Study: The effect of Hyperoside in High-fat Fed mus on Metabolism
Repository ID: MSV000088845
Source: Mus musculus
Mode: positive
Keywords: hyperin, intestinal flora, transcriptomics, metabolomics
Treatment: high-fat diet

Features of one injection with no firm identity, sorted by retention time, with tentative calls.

{"spectrum": 1, "precursor_mz": 343.1868, "z": "1+", "rt_s": 395, "MZ": [70.0656, 72.0813, 86.0968, 130.0649, 132.0809, 153.0656, 155.0811, 181.0493, 197.1028, 283.1548, 284.1388, 309.1419, 326.1605, 343.1868], "RelativeIntensity": [5, 5, 8, 17, 4, 8, 9, 3, 4, 10, 94, 4, 23, 100], "annotation": ["C4H8N+", "C4H10N+", "C5H12N+", "C9H8N+", "C9H10N+", "C7H9N2O2+", "C7H11N2O2+", "", "", "C16H19N4O+", "C16H18N3O2+", "", "C17H20N5O2+", "C17H23N6O2+ (precursor)"]}
-> Tentatively NC(N)=NCCCC1NC(=O)C(Cc2c[nH]c3ccccc23)NC1=O or a related isomer (C17H22N6O2, [M+H]+).
Candidates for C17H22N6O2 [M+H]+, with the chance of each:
  0.54 NC(N)=NCCCC1NC(=O)C(Cc2c[nH]c3ccccc23)NC1=O
  0.46 something else

{"spectrum": 2, "precursor_mz": 158.1172, "z": "1+", "rt_s": 396, "MZ": [70.0657, 71.0497, 86.0604, 87.0682, 88.0760, 95.0494, 97.0079, 98.0966, 106.9920, 125.0024, 128.9506, 140.1067, 141.0001, 158.1173], "RelativeIntensity": [14, 10, 30, 21, 7, 7, 16, 51, 21, 87, 7, 32, 7, 100], "annotation": ["C4H8N+", "C4H7O+", "C4H8NO+", "", "C4H10NO+", "C6H7O+", "", "C6H12N+", "", "", "", "C8H14NO+", "", "C8H16NO2+ (precursor)"]}
-> C8H16NO2+; most likely C8H15NO2 as [M+H]+. No structure assigned.

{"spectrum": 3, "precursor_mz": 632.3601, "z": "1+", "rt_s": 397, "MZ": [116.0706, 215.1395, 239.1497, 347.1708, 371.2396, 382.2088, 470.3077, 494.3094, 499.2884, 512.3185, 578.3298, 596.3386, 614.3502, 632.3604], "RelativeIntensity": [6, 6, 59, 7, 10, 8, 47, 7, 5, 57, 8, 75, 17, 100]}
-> Losses from the precursor: H2O to 614.3502, 3 H2O to 578.3298, C6H10O5 to 470.3077. By mass alone: 116.0706 C5H10NO2+.

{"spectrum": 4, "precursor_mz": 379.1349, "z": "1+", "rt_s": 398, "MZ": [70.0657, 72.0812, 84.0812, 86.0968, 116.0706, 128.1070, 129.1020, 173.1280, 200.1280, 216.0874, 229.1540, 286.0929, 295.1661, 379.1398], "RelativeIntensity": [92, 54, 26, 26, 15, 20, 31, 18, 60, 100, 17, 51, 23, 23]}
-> By mass alone: 173.1280 C8H17N2O2+, 129.1020 C6H13N2O+, 128.1070 C7H14NO+, 116.0706 C5H10NO2+, 86.0968 C5H12N+, 84.0812 C5H10N+, 72.0812 C4H10N+. Often a marker: 86.0968 (leucine or isoleucine immonium), 84.0812 (lysine or pipecolate immonium); isomers are possible.

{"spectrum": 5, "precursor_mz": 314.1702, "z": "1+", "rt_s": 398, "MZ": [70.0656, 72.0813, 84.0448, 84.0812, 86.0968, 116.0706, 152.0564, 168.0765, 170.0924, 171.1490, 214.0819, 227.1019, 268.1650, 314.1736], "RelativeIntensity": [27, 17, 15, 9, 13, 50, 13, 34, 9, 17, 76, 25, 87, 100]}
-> Losses from the precursor: CH2O2 to 268.1650. By mass alone: 171.1490 C9H19N2O+, 170.0924 C7H12N3O2+, 168.0765 C7H10N3O2+, 116.0706 C5H10NO2+, 86.0968 C5H12N+, 84.0812 C5H10N+, 84.0448 C4H6NO+. Often a marker: 84.0448 (glutamate or glutamine fragment); isomers are possible.

{"spectrum": 6, "precursor_mz": 371.1440, "z": "1+", "rt_s": 399, "MZ": [70.0657, 84.0811, 86.0968, 91.0578, 96.0810, 113.1074, 141.1019, 164.0703, 182.0808, 209.1642, 318.0964, 336.1066, 353.2174, 354.2388], "RelativeIntensity": [35, 37, 30, 27, 58, 58, 82, 100, 30, 76, 43, 28, 25, 64], "annotation": ["C4H8N+", "C5H10N+", "C5H12N+", "", "C6H10N+", "C6H13N2+", "C7H13N2O+", "C9H10NO2+", "C9H12NO3+", "C12H21N2O+", "C16H16NO6+", "C16H18NO7+", "", ""]}
-> Ion formula probably C16H23N2O8+.

{"spectrum": 7, "precursor_mz": 457.2169, "z": "1+", "rt_s": 400, "MZ": [70.0657, 86.0968, 116.0707, 136.0756, 164.1068, 182.0806, 196.1331, 212.1274, 230.1378, 260.0918, 295.1649, 373.1753, 403.1854, 421.1976], "RelativeIntensity": [7, 27, 7, 18, 17, 7, 12, 9, 17, 13, 9, 100, 17, 20], "annotation": ["C4H8N+", "C5H12N+", "C5H10NO2+", "C8H10NO+", "C10H14NO+", "C9H12NO3+", "C11H18NO2+", "C11H18NO3+", "C11H20NO4+", "", "C15H23N2O4+", "C20H25N2O5+", "C21H27N2O6+", "C21H29N2O7+"]}
-> C21H33N2O9+; most likely C21H32N2O9 as [M+H]+. No structure assigned.

{"spectrum": 8, "precursor_mz": 340.1495, "z": "1+", "rt_s": 400, "MZ": [60.0451, 70.0656, 72.0812, 84.0812, 86.0970, 102.0552, 116.0706, 120.0809, 129.0654, 147.0762, 166.0859, 175.0713, 180.0878, 253.1177], "RelativeIntensity": [31, 31, 16, 16, 26, 35, 18, 68, 28, 92, 88, 46, 100, 28], "annotation": ["C2H6NO+", "C4H8N+", "C4H10N+", "C5H10N+", "C5H12N+", "C4H8NO2+", "C5H10NO2+", "C8H10N+", "C5H9N2O2+", "C5H11N2O3+", "C9H12NO2+", "C6H11N2O4+", "", "C12H17N2O4+"]}
-> Composition C15H22N3O6+; not identified further.

{"spectrum": 9, "precursor_mz": 413.1407, "z": "1+", "rt_s": 400, "MZ": [60.0449, 70.0657, 72.0813, 84.0812, 86.0968, 116.0707, 120.0655, 136.0616, 155.0810, 162.0407, 185.0913, 213.1230, 281.0993, 281.1485], "RelativeIntensity": [1, 17, 2, 2, 3, 8, 24, 100, 1, 85, 1, 16, 58, 56], "annotation": ["", "C4H8N+", "", "", "", "C5H10NO2+", "C4H10NO3+ from *NC(C(=O)O)C(C)O", "C5H6N5+ protonated adenine", "", "C6H4N5O+", "", "C10H17N2O3+", "C10H13N6O4+ from *n1cnc2c(NC(=O)NC(C(=O)O)C(C)O)ncnc21", ""]}
-> [M+H]+ of C15H20N6O8, probably N6-Threonylcarbamoyladenosine, CC(O)C(NC(=O)Nc1ncnc2c1ncn2C1OC(CO)C(O)C1O)C(=O)O.
Candidates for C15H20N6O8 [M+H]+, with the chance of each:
  0.73 N6-Threonylcarbamoyladenosine, CC(O)C(NC(=O)Nc1ncnc2c1ncn2C1OC(CO)C(O)C1O)C(=O)O
  0.27 something else

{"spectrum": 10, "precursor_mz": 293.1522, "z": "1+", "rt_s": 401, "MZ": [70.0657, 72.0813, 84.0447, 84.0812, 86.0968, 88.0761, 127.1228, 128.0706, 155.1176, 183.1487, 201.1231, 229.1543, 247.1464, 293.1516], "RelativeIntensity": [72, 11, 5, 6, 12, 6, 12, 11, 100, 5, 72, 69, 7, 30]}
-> By mass alone: 155.1176 C8H15N2O+, 128.0706 C6H10NO2+, 127.1228 C7H15N2+, 88.0761 C4H10NO+, 86.0968 C5H12N+, 84.0812 C5H10N+, 84.0447 C4H6NO+.

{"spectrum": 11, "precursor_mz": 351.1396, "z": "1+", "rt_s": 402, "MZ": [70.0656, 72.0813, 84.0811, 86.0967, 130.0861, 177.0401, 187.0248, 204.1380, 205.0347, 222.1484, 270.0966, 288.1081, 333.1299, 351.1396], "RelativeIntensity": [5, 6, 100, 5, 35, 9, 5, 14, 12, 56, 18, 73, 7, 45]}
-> By mass alone: 130.0861 C6H12NO2+, 84.0811 C5H10N+. Often a marker: 84.0811 (lysine or pipecolate immonium); isomers are possible. Candidate ion formulas, none certain: C14H27N2O4S2+ 0.30.

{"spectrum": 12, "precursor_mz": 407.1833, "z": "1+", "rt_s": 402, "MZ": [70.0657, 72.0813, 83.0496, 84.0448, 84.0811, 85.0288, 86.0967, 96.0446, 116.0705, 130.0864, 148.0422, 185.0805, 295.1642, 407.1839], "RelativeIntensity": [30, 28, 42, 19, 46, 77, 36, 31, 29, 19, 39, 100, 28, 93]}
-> By mass alone: 130.0864 C6H12NO2+, 116.0705 C5H10NO2+, 96.0446 C5H6NO+, 86.0967 C5H12N+, 85.0288 C4H5O2+, 84.0811 C5H10N+, 84.0448 C4H6NO+, 83.0496 C5H7O+. Often a marker: 86.0967 (leucine or isoleucine immonium), 84.0811 (lysine or pipecolate immonium), 84.0448 (glutamate or glutamine fragment); isomers are possible. Candidate ion formulas, none certain: C17H31N2O7S+ 0.41.

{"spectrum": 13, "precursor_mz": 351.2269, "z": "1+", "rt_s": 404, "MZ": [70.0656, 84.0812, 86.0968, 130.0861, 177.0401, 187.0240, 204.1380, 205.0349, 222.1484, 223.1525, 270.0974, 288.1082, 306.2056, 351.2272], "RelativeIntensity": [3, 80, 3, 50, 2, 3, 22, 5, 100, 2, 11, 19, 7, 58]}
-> Candidate ion formulas, none certain: C19H31N2O4+ 0.69. The first would be C19H30N2O4 as [M+H]+. If C19H31N2O4+: main product ions: 306.2056 C18H28NO3+, 222.1484 C13H20NO2+, 204.1380 C13H18NO+, 130.0861 C6H12NO2+, 84.0812 C5H10N+.

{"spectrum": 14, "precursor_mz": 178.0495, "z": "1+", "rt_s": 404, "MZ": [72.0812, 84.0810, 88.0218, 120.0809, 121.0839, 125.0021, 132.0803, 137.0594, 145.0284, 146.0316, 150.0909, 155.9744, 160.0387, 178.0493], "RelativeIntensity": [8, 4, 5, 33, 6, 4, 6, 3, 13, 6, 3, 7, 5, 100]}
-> Ion formula probably C9H8NO3+.

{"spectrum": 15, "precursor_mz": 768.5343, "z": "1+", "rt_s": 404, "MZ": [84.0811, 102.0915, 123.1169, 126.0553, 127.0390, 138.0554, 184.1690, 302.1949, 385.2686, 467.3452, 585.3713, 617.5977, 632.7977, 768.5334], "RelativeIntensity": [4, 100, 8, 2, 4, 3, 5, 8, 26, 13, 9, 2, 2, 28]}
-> By mass alone: 123.1169 C9H15+, 102.0915 C5H12NO+.

{"spectrum": 16, "precursor_mz": 320.1599, "z": "1+", "rt_s": 405, "MZ": [70.0657, 72.0812, 84.0814, 86.0968, 116.0704, 120.0806, 129.1021, 175.0867, 217.1331, 223.1073, 245.1276, 302.1501, 303.1339, 320.1602], "RelativeIntensity": [100, 7, 10, 10, 5, 19, 3, 4, 31, 14, 3, 7, 4, 18], "annotation": ["C4H8N+", "C4H10N+", "C5H10N+", "C5H12N+", "C5H10NO2+", "C8H10N+", "", "C10H11N2O+", "C13H17N2O+", "C11H15N2O3+", "", "C16H20N3O3+", "C16H19N2O4+", "C16H22N3O4+ (precursor)"]}
-> [M+H]+ of C16H21N3O4; probably Pro-Phe-Gly, O=C(O)CNC(=O)C(Cc1ccccc1)NC(=O)C1CCCN1 or a near isomer.
Candidates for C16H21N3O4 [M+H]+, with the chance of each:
  0.75 Pro-Phe-Gly, O=C(O)CNC(=O)C(Cc1ccccc1)NC(=O)C1CCCN1
  0.25 something else

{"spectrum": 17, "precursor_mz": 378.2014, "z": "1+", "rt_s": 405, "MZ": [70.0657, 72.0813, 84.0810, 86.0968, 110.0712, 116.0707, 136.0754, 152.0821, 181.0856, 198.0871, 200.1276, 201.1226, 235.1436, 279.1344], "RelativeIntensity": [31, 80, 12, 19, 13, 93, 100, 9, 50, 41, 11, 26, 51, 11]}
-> By mass alone: 152.0821 C7H10N3O+, 136.0754 C8H10NO+, 116.0707 C5H10NO2+, 110.0712 C5H8N3+, 86.0968 C5H12N+, 84.0810 C5H10N+. Often a marker: 136.0754 (tyrosine immonium), 86.0968 (leucine or isoleucine immonium); isomers are possible.

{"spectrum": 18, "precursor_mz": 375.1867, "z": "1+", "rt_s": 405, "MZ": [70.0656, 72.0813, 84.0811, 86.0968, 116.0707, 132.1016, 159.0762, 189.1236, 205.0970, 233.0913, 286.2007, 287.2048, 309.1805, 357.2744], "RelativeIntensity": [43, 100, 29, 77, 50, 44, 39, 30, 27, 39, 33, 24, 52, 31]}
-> By mass alone: 159.0762 C6H11N2O3+, 132.1016 C6H14NO2+, 116.0707 C5H10NO2+, 86.0968 C5H12N+, 84.0811 C5H10N+. Often a marker: 86.0968 (leucine or isoleucine immonium), 84.0811 (lysine or pipecolate immonium); isomers are possible.

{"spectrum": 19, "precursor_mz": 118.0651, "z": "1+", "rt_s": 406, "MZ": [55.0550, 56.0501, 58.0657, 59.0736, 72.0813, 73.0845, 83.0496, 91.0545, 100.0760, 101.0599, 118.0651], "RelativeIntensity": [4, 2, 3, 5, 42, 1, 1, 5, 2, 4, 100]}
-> Composition C8H8N+; not identified further. Possibly formed in the source.

{"spectrum": 20, "precursor_mz": 183.1124, "rt_s": 407, "MZ": [68.0501, 70.0657, 72.0813, 72.9376, 80.0499, 90.9481, 113.9637, 120.0807, 122.0964, 131.9741, 139.1227, 141.9583, 147.0916, 159.9687], "RelativeIntensity": [2, 3, 100, 7, 2, 3, 20, 2, 99, 10, 49, 6, 4, 11], "annotation": ["", "", "C4H10N+", "", "", "", "", "", "C8H12N+", "", "C8H15N2+", "", "C9H11N2+", ""]}
-> Ion formula probably C9H15N2O2+. The call may need more than this one scan.
Candidates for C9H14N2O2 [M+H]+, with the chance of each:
  0.30 AR-R17779, O=C1NCC2(CN3CCC2CC3)O1
  0.70 something else

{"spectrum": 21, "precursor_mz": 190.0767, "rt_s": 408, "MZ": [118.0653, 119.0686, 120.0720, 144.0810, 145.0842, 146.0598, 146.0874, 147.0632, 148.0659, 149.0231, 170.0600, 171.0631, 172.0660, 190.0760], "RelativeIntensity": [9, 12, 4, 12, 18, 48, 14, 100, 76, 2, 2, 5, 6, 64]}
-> Reads as siloxane background ion.

{"spectrum": 22, "precursor_mz": 160.0753, "rt_s": 408, "MZ": [61.0111, 72.0813, 113.9637, 117.0573, 118.0651, 130.0649, 131.0691, 131.9742, 132.0806, 133.0841, 138.0339, 142.0650, 143.0688, 160.0753], "RelativeIntensity": [3, 4, 15, 3, 76, 12, 3, 4, 100, 31, 4, 11, 3, 89], "annotation": ["", "", "", "", "C8H8N+", "C9H8N+ indolylmethyl (quinolinium)", "", "", "C9H10N+", "", "", "C10H8N+", "", "C10H10NO+ (precursor)"]}
-> [M+H]+ of C10H9NO, probably Indole-3-acetaldehyde, O=CCc1c[nH]c2ccccc12.
Candidates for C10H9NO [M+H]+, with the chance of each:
  0.77 Indole-3-acetaldehyde, O=CCc1c[nH]c2ccccc12
  0.23 something else

{"spectrum": 23, "precursor_mz": 557.3324, "z": "1+", "rt_s": 409, "MZ": [112.1122, 129.1385, 151.0752, 188.0703, 191.0700, 248.1275, 293.1853, 319.2013, 376.2225, 378.2378, 393.2487, 393.2872, 540.3061, 557.3326], "RelativeIntensity": [16, 33, 7, 10, 53, 16, 8, 13, 5, 10, 24, 5, 11, 100], "annotation": ["C7H14N+", "C7H17N2+", "C9H11O2+", "C11H10NO2+", "C11H11O3+", "C14H18NO3+", "C16H25N2O3+", "C18H27N2O3+", "C20H30N3O4+", "C20H32N3O4+", "C20H33N4O4+", "C23H39NO4+•", "C30H42N3O6+", "C30H45N4O6+ (precursor)"]}
-> Ion formula probably C30H45N4O6+.

{"spectrum": 24, "precursor_mz": 527.3214, "z": "1+", "rt_s": 409, "MZ": [70.0657, 86.0967, 112.1122, 126.0549, 129.1386, 177.0547, 186.0760, 188.0706, 234.1124, 305.1855, 351.2749, 362.2429, 377.2546, 527.3239], "RelativeIntensity": [13, 11, 11, 11, 33, 19, 12, 24, 11, 11, 24, 10, 29, 100], "annotation": ["C4H8N+", "C5H12N+", "C7H14N+", "C6H8NO2+", "C7H17N2+", "C10H9O3+", "C8H12NO4+", "C11H10NO2+", "C13H16NO3+", "C17H25N2O3+", "C19H35N4O2+", "C20H32N3O3+", "C20H33N4O3+", "C29H43N4O5+ (precursor)"]}
-> C29H43N4O5+; most likely C29H42N4O5 as [M+H]+. No structure assigned.

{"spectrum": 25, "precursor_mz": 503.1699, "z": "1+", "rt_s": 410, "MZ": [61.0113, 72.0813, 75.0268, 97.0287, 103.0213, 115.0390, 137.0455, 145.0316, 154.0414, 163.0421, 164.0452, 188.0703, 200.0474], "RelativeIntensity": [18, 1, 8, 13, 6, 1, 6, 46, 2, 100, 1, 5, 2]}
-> By mass alone: 137.0455 C5H5N4O+, 97.0287 C5H5O2+.

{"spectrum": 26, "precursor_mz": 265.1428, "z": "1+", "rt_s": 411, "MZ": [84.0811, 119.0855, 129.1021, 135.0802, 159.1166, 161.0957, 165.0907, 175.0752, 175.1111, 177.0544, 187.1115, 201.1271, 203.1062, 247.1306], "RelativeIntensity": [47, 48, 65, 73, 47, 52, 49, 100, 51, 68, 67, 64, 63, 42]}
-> Losses from the precursor: CH2O2 + H2O to 201.1271, C6H10O4 to 119.0855. By mass alone: 161.0957 C11H13O+, 159.1166 C12H15+, 135.0802 C9H11O+, 129.1021 C6H13N2O+, 119.0855 C9H11+, 84.0811 C5H10N+. Often a marker: 84.0811 (lysine or pipecolate immonium); isomers are possible.

{"spectrum": 27, "precursor_mz": 314.2066, "z": "1+", "rt_s": 414, "MZ": [70.0657, 72.0813, 85.0288, 86.0968, 107.0493, 135.0441, 153.0542, 169.1333, 197.1282, 217.1543, 255.0854, 268.1357, 270.0545, 314.2027], "RelativeIntensity": [87, 11, 27, 5, 3, 8, 9, 100, 30, 11, 9, 3, 4, 4], "annotation": ["C4H8N+", "C4H10N+", "C4H5O2+", "C5H12N+", "", "C8H7O2+", "C8H9O3+", "C9H17N2O+", "C10H17N2O2+", "C10H21N2O3+", "", "", "", ""]}
-> [M+H]+ of C15H27N3O4; probably Pro-Val-Val, CC(C)C(NC(=O)C(NC(=O)C1CCCN1)C(C)C)C(=O)O or a near isomer.
Candidates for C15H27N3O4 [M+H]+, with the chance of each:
  0.73 Pro-Val-Val, CC(C)C(NC(=O)C(NC(=O)C1CCCN1)C(C)C)C(=O)O
  0.27 something else

{"spectrum": 28, "precursor_mz": 327.0208, "z": "1+", "rt_s": 415, "MZ": [60.0562, 70.0657, 72.0813, 84.0812, 86.0968, 116.0707, 130.0862, 201.1024, 233.0124, 261.0072, 262.0131, 280.0093, 283.0870, 309.0104], "RelativeIntensity": [3, 8, 3, 7, 6, 4, 4, 3, 49, 100, 6, 4, 5, 33], "annotation": ["", "", "", "", "", "", "", "", "C9H5N4O2S+", "", "", "", "", "C11H9N4O3S2+"]}
-> [M+H]+ of C11H10N4O4S2; best candidate, uncertain: Hirudonucleodisulfide b, CSc1c(C(O)CO)sc2nc3[nH]c(=O)[nH]c(=O)c3nc12.
Candidates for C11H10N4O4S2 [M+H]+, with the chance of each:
  0.67 Hirudonucleodisulfide b, CSc1c(C(O)CO)sc2nc3[nH]c(=O)[nH]c(=O)c3nc12
  0.33 something else

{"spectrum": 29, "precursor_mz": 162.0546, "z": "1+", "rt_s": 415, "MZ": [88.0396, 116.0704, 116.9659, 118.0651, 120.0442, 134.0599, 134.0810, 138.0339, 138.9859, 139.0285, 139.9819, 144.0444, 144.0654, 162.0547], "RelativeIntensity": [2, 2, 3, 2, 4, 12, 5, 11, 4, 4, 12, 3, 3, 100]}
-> C9H8NO2+; most likely C9H7NO2 as [M+H]+. No structure assigned.
